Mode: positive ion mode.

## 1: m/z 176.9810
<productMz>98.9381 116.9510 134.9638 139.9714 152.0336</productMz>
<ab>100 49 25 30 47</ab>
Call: Reads as inorganic or metal-containing ion. Eluted at 3.9 min.

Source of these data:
Mass spectrometer: impact HD
Preparation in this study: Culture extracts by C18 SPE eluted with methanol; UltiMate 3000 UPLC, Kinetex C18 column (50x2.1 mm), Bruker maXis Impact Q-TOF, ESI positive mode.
Run type: pooled QC
Project: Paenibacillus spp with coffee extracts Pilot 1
